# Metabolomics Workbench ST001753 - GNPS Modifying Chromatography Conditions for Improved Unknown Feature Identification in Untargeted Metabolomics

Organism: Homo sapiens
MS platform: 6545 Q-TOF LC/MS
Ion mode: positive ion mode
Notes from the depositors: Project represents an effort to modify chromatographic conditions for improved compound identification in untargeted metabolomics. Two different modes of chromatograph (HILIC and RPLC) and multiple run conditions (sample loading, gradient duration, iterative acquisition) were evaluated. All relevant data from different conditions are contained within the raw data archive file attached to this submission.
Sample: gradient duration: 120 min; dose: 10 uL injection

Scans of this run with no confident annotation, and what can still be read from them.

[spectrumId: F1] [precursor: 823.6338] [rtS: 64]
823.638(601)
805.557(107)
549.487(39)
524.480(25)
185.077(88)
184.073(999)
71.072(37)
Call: Best ion formula, uncertain: C47H88N2O7P+. Confidence 0.72.
Assigned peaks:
184.073: C5H15NO4P+
823.638: precursor

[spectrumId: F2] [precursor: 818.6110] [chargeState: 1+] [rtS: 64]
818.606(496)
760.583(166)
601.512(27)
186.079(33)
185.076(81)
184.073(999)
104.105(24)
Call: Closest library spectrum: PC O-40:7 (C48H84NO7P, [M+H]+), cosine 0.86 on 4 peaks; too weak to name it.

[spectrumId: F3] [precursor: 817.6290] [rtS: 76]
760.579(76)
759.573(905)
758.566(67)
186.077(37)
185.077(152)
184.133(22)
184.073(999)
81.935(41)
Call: C48H86N2O6P+; most likely C48H85N2O6P as [M+H]+. No structure assigned. Confidence 0.73.
Assigned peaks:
184.073: C5H15NO4P+

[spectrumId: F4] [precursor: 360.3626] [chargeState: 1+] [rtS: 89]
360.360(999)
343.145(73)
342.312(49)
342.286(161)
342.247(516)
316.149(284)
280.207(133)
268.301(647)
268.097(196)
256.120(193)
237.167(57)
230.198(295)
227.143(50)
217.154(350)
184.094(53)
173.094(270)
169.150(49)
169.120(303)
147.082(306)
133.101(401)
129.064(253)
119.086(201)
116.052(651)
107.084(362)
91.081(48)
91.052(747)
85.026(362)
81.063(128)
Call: Best ion formula, uncertain: C25H46N+. Some main peaks are unassigned, so the spectrum may be mixed.

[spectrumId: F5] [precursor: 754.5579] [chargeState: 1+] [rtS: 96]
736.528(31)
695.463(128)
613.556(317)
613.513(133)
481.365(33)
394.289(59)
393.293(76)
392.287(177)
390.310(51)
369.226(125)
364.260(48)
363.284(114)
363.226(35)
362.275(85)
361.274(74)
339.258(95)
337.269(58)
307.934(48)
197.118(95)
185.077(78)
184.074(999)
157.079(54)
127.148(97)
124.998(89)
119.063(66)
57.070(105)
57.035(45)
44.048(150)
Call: Low-mass fragments fit 127.148 C9H19+, 57.070 C4H9+, 44.048 C2H6N+.

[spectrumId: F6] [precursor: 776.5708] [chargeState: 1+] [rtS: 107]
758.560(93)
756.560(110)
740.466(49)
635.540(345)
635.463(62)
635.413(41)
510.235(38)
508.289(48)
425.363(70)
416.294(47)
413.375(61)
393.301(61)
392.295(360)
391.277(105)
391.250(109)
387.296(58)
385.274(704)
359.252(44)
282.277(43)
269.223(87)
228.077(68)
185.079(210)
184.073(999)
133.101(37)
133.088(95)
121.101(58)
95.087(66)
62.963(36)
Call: Mass differences fit HF to 756.560. Low-mass fragments fit 95.087 C7H11+.

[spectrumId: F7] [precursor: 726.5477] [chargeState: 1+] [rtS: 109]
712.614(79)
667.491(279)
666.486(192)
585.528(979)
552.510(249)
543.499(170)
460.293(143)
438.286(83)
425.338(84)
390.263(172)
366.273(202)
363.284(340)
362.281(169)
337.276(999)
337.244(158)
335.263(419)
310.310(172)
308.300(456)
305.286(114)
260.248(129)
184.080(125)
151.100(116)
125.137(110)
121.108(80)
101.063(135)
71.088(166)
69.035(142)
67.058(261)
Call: Tentatively the lipid PE O-36:4 (C41H76NO7P, [M+H]+). Confidence 0.58.
Assigned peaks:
305.286: C21H37O+
310.310: C20H40NO+
337.276: C21H37O3+
362.281: C19H41NO3P+
390.263: C23H36NO4+
425.338: C22H50O5P+
552.510: C38H66NO+
585.528: C39H69O3+
666.486: C38H69NO6P+ loss of C3H8O

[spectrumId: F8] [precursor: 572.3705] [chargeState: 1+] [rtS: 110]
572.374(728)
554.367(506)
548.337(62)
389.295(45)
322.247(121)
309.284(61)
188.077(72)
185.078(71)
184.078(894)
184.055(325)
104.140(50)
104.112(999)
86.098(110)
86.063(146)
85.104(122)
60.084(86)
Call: Composition C30H55NO7P+; not identified further. This scan alone may not settle the call. Some main peaks are unassigned, so the spectrum may be mixed.

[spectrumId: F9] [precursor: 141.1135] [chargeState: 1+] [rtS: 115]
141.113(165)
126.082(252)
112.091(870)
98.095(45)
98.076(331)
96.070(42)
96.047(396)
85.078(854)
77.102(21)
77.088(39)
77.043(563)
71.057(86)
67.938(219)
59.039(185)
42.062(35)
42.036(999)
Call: C6H13N4+; most likely C6H12N4 as [M+H]+. No structure assigned. Some main peaks are unassigned, so the spectrum may be mixed.

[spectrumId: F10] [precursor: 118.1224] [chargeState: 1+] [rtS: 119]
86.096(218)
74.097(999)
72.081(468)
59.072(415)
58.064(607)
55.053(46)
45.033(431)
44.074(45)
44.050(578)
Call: Likely N,N-Diethylethanolamine, CCN(CC)CCO (C6H15NO, [M+H]+). Class: Organonitrogen compounds. Confidence 0.77.
Structure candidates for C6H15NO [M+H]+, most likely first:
N,N-Diethylethanolamine, CCN(CC)CCO 77%
other 23%
Assigned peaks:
44.050: C2H6N+ loss of C4H10O
45.033: C2H5O+ loss of C4H11N
55.053: C4H7+ loss of C2H9NO
58.064: C3H8N+ loss of C3H8O
72.081: C4H10N+ loss of C2H6O
74.097: C4H12N+ loss of C2H4O
86.096: C5H12N+ loss of CH4O

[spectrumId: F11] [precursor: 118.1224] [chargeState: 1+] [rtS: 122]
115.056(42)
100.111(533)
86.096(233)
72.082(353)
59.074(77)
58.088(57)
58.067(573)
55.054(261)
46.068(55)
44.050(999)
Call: Likely N,N-Diethylethanolamine, CCN(CC)CCO (C6H15NO, [M+H]+). Class: Organonitrogen compounds. Confidence 0.75.
Structure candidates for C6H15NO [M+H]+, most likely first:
N,N-Diethylethanolamine, CCN(CC)CCO 75%
other 25%
Assigned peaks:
44.050: C2H6N+ loss of C4H10O
55.054: C4H7+ loss of C2H9NO
58.067: C3H8N+ loss of C3H8O
72.082: C4H10N+ loss of C2H6O
86.096: C5H12N+ loss of CH4O
100.111: C6H14N+ loss of H2O

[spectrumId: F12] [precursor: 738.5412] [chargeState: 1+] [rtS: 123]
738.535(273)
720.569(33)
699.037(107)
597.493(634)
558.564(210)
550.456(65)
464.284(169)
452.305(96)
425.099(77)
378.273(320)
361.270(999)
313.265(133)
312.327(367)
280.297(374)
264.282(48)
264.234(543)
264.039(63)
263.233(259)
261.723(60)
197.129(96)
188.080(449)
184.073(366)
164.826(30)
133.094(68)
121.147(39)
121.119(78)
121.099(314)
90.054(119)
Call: Best ion formula, uncertain: C42H77NO7P+. Another ion of the same compound would help confirm this. Confidence 0.64.
Assigned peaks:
90.054: C3H8NO2+
184.073: C5H15NO4P+
197.129: C8H22O3P+
264.234: C17H30NO+
312.327: C20H42NO+
550.456: C30H65NO5P+
558.564: C38H72NO+
597.493: C39H65O4+

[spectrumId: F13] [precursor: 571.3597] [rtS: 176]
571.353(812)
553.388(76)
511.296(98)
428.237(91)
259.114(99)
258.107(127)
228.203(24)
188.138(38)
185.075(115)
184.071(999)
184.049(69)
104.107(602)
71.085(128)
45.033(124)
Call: Low-mass fragments fit 104.107 C5H14NO+, 71.085 C5H11+, 45.033 C2H5O+. Possible markers: 104.107 (choline).

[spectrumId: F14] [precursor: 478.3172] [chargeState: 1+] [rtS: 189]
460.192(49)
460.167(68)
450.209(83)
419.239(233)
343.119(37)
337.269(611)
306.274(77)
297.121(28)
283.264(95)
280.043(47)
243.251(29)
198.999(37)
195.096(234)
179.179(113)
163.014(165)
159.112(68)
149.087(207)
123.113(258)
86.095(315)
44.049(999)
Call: Low-mass fragments fit 86.095 C5H12N+, 44.049 C2H6N+. Possible markers: 86.095 (leucine or isoleucine immonium).

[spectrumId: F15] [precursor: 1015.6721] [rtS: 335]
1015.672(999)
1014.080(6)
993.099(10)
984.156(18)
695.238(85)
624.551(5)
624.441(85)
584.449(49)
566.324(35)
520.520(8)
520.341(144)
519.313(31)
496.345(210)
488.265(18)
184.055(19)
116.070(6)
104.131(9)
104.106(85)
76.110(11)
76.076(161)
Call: Low-mass fragments fit 104.106 C5H14NO+, 76.076 C3H10NO+. Possible markers: 104.106 (choline).
